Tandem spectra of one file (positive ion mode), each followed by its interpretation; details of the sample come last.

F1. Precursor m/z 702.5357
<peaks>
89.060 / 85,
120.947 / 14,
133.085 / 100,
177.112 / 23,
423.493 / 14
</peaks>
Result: Assigned ions: 177.112 C8H17O4+, 133.085 C6H13O3+, 89.060 C4H9O2+. C35H76NO12+; most likely C35H72O12 as [M+NH4]+. No structure assigned. Elutes at 25.8 min. Energy setting: 30.

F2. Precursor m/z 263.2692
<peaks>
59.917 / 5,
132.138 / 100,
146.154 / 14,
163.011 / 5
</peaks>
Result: Ion formula probably C14H35N2O2+. A better scan would help confirm this. Elutes at 25.8 min. Energy setting: 30.

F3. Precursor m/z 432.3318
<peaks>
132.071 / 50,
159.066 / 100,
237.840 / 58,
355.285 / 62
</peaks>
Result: Ion formula probably C23H46NO6+. A better scan would help confirm this. Elutes at 25.8 min. Energy setting: 30.

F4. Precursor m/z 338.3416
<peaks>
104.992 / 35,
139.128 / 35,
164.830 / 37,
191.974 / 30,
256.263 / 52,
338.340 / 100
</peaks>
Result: Ion formula probably C22H44NO+. Elutes at 25.8 min. Energy setting: 30.

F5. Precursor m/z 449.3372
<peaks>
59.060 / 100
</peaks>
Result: Ion formula probably C26H45N2O4+. A better scan would help confirm this. Elutes at 25.8 min. Energy setting: 30.

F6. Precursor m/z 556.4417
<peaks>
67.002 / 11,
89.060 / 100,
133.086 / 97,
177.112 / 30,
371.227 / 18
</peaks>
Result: Fragments: 133.086 C6H13O3+, 89.060 C4H9O2+. Likely Octaethylene glycol monododecyl ether, CCCCCCCCCCCCOCCOCCOCCOCCOCCOCCOCCOCCO or a close isomer (C28H58O9, [M+NH4]+). Likely class: Organooxygen compounds. Elutes at 25.8 min. Energy setting: 30.
Possible structures for C28H58O9 [M+NH4]+ (probability): Octaethylene glycol monododecyl ether, CCCCCCCCCCCCOCCOCCOCCOCCOCCOCCOCCOCCO: 75%; not listed: 25%

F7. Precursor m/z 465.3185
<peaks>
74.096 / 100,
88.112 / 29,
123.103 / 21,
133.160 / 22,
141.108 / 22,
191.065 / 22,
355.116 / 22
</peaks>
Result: Ion formula C25H46NaO6+; adduct and structure open. This ion alone may not settle the call. Much of the strong signal is not assigned to this ion. The spectrum may be mixed. Elutes at 25.8 min. Energy setting: 30.

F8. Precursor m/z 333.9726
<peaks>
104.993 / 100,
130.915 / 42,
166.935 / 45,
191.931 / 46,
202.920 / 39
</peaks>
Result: Likely inorganic or metal-containing ion. Elutes at 25.8 min. Energy setting: 30.

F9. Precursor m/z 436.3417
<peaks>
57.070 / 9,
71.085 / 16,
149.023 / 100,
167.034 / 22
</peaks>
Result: C26H46NO4+; most likely C26H42O4 as [M+NH4]+. No structure assigned. Elutes at 25.8 min. Energy setting: 30.
Possible structures for C26H42O4 [M+NH4]+ (probability): Dinonyl phthalate, CCCCCCCCCOC(=O)c1ccccc1C(=O)OCCCCCCCCC: 11%; Octyl decyl phthalate, CCCCCCCCCCOC(=O)c1ccccc1C(=O)OCCCCCCCC: 5%; 1-O-heptyl 2-O-undecyl benzene-1,2-dicarboxylate, CCCCCCCCCCCOC(=O)c1ccccc1C(=O)OCCCCCCC: 4%; bis(2-ethylheptyl) benzene-1,2-dicarboxylate, CCCCCC(CC)COC(=O)c1ccccc1C(=O)OCC(CC)CCCCC: 3%; not listed: 77%

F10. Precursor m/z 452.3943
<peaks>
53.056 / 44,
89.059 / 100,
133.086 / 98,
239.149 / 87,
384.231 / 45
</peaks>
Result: Ion formula probably C24H54NO6+. Elutes at 25.8 min. Energy setting: 30.
Possible structures for C24H50O6 [M+NH4]+ (probability): CCCCCCCCCCCCCCOCCOCCOCCOCCOCCO: 26%; not listed: 74%

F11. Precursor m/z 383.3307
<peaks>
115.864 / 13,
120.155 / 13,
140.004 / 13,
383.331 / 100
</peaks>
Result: Ion formula probably C27H43O+. A better scan would help confirm this. Elutes at 25.9 min. Energy setting: 30.

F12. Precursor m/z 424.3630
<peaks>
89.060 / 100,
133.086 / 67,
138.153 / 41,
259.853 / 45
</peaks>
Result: [M+NH4]+ of C22H46O6; a weak lead is Laureth-5, CCCCCCCCCCCCOCCOCCOCCOCCOCCO or something close to it. Elutes at 25.9 min. Energy setting: 30.
Possible structures for C22H46O6 [M+NH4]+ (probability): Laureth-5, CCCCCCCCCCCCOCCOCCOCCOCCOCCO: 18%; not listed: 82%

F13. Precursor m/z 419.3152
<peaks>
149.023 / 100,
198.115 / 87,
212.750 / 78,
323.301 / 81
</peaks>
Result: Ion formula probably C26H43O4+. A better scan would help confirm this. Much of the strong signal is not assigned to this ion. Elutes at 25.9 min. Energy setting: 30.

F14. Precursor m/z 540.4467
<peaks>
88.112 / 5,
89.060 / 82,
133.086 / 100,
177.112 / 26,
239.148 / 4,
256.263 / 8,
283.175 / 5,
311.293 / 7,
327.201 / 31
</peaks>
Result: Main product ions: 327.201 C14H31O8+, 256.263 C16H34NO+. [M+NH4]+ of C28H58O8; a weak lead is CCCCCCCCCCCCCCOCCOCCOCCOCCOCCOCCOCCO or something close to it. Elutes at 25.9 min. Energy setting: 30.
Possible structures for C28H58O8 [M+NH4]+ (probability): CCCCCCCCCCCCCCOCCOCCOCCOCCOCCOCCOCCO: 59%; not listed: 41%

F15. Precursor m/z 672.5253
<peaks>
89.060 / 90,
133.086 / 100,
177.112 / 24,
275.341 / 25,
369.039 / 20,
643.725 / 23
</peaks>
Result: Assigned ions: 177.112 C8H17O4+, 133.086 C6H13O3+, 89.060 C4H9O2+. [M+NH4]+ of C34H70O11; a weak lead is CCCCCCCCCCCCCCOCCOCCOCCOCCOCCOCCOCCOCCOCCOCCO or something close to it. Elutes at 25.9 min. Energy setting: 30.
Possible structures for C34H70O11 [M+NH4]+ (probability): CCCCCCCCCCCCCCOCCOCCOCCOCCOCCOCCOCCOCCOCCOCCO: 66%; not listed: 34%

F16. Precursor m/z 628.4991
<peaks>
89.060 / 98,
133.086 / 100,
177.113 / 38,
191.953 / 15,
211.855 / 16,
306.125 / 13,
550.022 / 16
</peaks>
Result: Main product ions: 177.113 C8H17O4+, 133.086 C6H13O3+, 89.060 C4H9O2+. [M+NH4]+ of C32H66O10; a weak lead is CCCCCCCCCCCCCCOCCOCCOCCOCCOCCOCCOCCOCCOCCO or something close to it. Elutes at 25.9 min. Energy setting: 30.
Possible structures for C32H66O10 [M+NH4]+ (probability): CCCCCCCCCCCCCCOCCOCCOCCOCCOCCOCCOCCOCCOCCO: 63%; not listed: 37%

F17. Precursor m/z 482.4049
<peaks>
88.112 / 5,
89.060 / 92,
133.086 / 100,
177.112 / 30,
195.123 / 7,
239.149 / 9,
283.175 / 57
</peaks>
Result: Main product ions: 283.175 C12H27O7+, 239.149 C10H23O6+, 195.123 C8H19O5+. C25H56NO7+; most likely C25H52O7 as [M+NH4]+. No structure assigned. Elutes at 25.9 min. Energy setting: 30.
Possible structures for C25H52O7 [M+NH4]+ (probability): CCCCCCCCCCCCCOCCOCCOCCOCCOCCOCCO: 27%; CCCCCCCCCCCC(C)OCCOCCOCCOCCOCCOCCO (in silico): 8%; not listed: 65%

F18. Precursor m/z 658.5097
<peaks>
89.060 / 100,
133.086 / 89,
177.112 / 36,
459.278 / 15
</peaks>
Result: Main product ions: 133.086 C6H13O3+, 89.060 C4H9O2+. C33H72NO11+; most likely C33H68O11 as [M+NH4]+. No structure assigned. Elutes at 25.9 min. Energy setting: 30.
Possible structures for C33H68O11 [M+NH4]+ (probability): C13-Alcohol-10-ethoxylate, CCCCCCCCCCCCCOCCOCCOCCOCCOCCOCCOCCOCCOCCOCCO: 23%; CCCCCCCCCCCC(C)OCCOCCOCCOCCOCCOCCOCCOCCOCCOCCO: 20%; CC(C)CCCCCCCCCCOCCOCCOCCOCCOCCOCCOCCOCCOCCOCCO: 5%; not listed: 52%

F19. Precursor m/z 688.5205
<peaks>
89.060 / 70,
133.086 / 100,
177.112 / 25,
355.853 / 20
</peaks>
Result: Main product ions: 177.112 C8H17O4+, 133.086 C6H13O3+, 89.060 C4H9O2+. [M+NH4]+ of C34H70O12; a weak lead is CCCCCCCCCCCCOCCOCCOCCOCCOCCOCCOCCOCCOCCOCCOCCO or something close to it. Elutes at 25.9 min. Energy setting: 30.
Possible structures for C34H70O12 [M+NH4]+ (probability): CCCCCCCCCCCCOCCOCCOCCOCCOCCOCCOCCOCCOCCOCCOCCO: 69%; not listed: 31%

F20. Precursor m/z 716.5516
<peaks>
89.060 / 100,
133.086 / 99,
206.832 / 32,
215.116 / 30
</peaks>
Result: Peaks explained: 133.086 C6H13O3+, 89.060 C4H9O2+. Ion formula probably C36H78NO12+. Elutes at 25.9 min. Energy setting: 30.

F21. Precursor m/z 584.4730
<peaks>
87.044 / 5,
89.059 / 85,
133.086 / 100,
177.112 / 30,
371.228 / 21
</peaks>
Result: Fragments: 371.228 C16H35O9+, 177.112 C8H17O4+, 133.086 C6H13O3+, 89.059 C4H9O2+, 87.044 C4H7O2+. [M+NH4]+ of C30H62O9; a weak lead is CCCCCCCCCCCCCCOCCOCCOCCOCCOCCOCCOCCOCCO or something close to it. Elutes at 25.9 min. Energy setting: 30.
Possible structures for C30H62O9 [M+NH4]+ (probability): CCCCCCCCCCCCCCOCCOCCOCCOCCOCCOCCOCCOCCO: 60%; not listed: 40%

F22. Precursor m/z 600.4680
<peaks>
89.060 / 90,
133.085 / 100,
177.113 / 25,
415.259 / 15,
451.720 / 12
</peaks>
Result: Fragments: 133.085 C6H13O3+, 89.060 C4H9O2+. Likely Polidocanol, CCCCCCCCCCCCOCCOCCOCCOCCOCCOCCOCCOCCOCCO or a close isomer (C30H62O10, [M+NH4]+). Likely class: Organooxygen compounds. Elutes at 25.9 min. Energy setting: 30.
Possible structures for C30H62O10 [M+NH4]+ (probability): Polidocanol, CCCCCCCCCCCCOCCOCCOCCOCCOCCOCCOCCOCCOCCO: 72%; not listed: 28%

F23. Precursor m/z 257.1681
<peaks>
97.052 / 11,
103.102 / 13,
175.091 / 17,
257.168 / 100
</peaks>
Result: Ion formula probably C13H25N2OS+. A better scan would help confirm this. Elutes at 25.9 min. Energy setting: 30.

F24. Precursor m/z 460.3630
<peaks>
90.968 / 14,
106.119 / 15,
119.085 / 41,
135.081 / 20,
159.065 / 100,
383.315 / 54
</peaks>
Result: Peaks explained: 383.315 C23H43O4+, 159.065 C7H11O4+, 119.085 C9H11+. Ion formula probably C25H50NO6+. Elutes at 25.9 min. Energy setting: 30.

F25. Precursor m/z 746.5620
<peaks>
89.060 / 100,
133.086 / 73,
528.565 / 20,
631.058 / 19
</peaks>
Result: Fragments: 133.086 C6H13O3+, 89.060 C4H9O2+. C37H80NO13+; most likely C37H76O13 as [M+NH4]+. No structure assigned. Elutes at 25.9 min. Energy setting: 30.
Possible structures for C37H76O13 [M+NH4]+ (probability): CCCCCCCCCCCCCOCCOCCOCCOCCOCCOCCOCCOCCOCCOCCOCCOCCO: 18%; not listed: 82%

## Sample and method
Acquired on: Thermo Orbitrap ID-X Tribrid
Study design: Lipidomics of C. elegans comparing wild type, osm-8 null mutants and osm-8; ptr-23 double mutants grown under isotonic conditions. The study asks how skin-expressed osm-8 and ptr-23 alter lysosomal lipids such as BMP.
Run type: pooled QC
Method: positive mode lipidomics, C18
Sample: material: Worms; chromatography: Reversed phase; Thermo Accucore Vanquish C18+ UHPLC (100 x 2.1mm, 1.5um)
Data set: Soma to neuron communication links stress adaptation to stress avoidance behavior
